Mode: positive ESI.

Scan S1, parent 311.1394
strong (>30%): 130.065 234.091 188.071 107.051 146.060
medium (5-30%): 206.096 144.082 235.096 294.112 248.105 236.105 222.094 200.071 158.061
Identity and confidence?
Tentatively O=C(O)C(Cc1c[nH]c2ccccc12)NCc1ccc(O)cc1 or a related isomer (C18H18N2O3, [M+H]+). Retention 178 s.
Chance of each structure for C18H18N2O3 [M+H]+: O=C(O)C(Cc1c[nH]c2ccccc12)NCc1ccc(O)cc1, p=0.28 | O=C(O)C(Cc1c[nH]c2ccccc12)NCc1ccccc1O, p=0.04 | something else, p=0.68
Peak assignments: m/z 107.051 C7H7O+ | m/z 130.065 C9H8N+ | m/z 144.082 C10H10N+ | m/z 146.060 C9H8NO+ | m/z 158.061 C10H8NO+ | m/z 188.071 C11H10NO2+ | m/z 200.071 C12H10NO2+ | m/z 206.096 C15H12N+ | m/z 234.091 C16H12NO+ loss of C2H7NO2 | m/z 294.112 C18H16NO3+ loss of NH3

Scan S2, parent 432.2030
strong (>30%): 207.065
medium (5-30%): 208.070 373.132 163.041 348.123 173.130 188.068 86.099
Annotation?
Ion formula probably C23H30NO7+. Retention 187 s.
Peak assignments: m/z 163.041 C9H7O3+ | m/z 207.065 C11H11O4+ | m/z 348.123 C21H18NO4+ loss of C2H12O3 | m/z 373.132 C20H21O7+ loss of C3H9N

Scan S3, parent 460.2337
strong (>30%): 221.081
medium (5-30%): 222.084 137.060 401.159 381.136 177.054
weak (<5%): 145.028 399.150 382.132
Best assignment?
Ion formula probably C25H34NO7+. Retention 211 s.
Chance of each structure for C25H34NO7 [M]+: COc1cc(CC(CO)Oc2ccc(C=CC(=O)OCC[N+](C)(C)C)cc2OC)ccc1O (in silico), p=0.11 | something else, p=0.89
Peak assignments: m/z 137.060 C8H9O2+ | m/z 177.054 C10H9O3+ | m/z 221.081 C12H13O4+ | m/z 401.159 C22H25O7+ loss of C3H9N

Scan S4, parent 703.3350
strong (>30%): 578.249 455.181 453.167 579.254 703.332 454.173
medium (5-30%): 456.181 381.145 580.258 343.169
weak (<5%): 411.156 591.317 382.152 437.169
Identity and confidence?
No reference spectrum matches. Candidate ion formulas, none certain: C38H47N4O9+ 0.13. Retention 290 s.

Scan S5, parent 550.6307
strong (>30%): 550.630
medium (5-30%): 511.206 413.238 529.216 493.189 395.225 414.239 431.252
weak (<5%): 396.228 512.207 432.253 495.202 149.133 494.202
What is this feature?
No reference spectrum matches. No confident formula. Small ions: 149.133 C11H17+. Retention 308 s.

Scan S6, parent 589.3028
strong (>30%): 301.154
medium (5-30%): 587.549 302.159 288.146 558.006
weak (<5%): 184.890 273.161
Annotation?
C33H41N4O6+; most likely C33H40N4O6 as [M+H]+. No structure assigned. Retention 545 s.
Chance of each structure for C33H40N4O6 [M+H]+: CCC1=C(C)C(=Cc2[nH]c(Cc3[nH]c(C=C4NC(=O)C(CC)=C4C)c(C)c3CCC(=O)O)c(CCC(=O)O)c2C)NC1=O, p=0.25 | CCC1=C(C)C(=Cc2[nH]c(Cc3[nH]c(C=C4NC(=O)C(C)=C4CC)c(C)c3CCC(=O)O)c(CCC(=O)O)c2C)NC1=O, p=0.20 | CCC1=C(C)C(=O)N=C1Cc1[nH]c(Cc2[nH]c(CC3=NC(=O)C(C)=C3CC)c(C)c2CCC(=O)O)c(CCC(=O)O)c1C, p=0.06 | CCC1=C(C)C(=O)NC1=Cc1[nH]c(Cc2[nH]c(CC3=NC(=O)C(C)=C3CC)c(CCC(=O)O)c2C)c(C)c1CCC(=O)O, p=0.04 | something else, p=0.45
Peak assignments: m/z 288.146 C13H22NO6+

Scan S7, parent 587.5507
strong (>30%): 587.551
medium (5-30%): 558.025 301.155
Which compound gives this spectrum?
Ion formula C36H72N2NaO2+; adduct and structure open. Another ion of the same compound would help confirm this. Retention 565 s.

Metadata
Sample origin: Homo sapiens
Acquired on: impact
Material: feces
Treatment: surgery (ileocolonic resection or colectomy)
Clinical group: Crohn's disease
Dataset: SEED Grants - IBD Fecal
Repository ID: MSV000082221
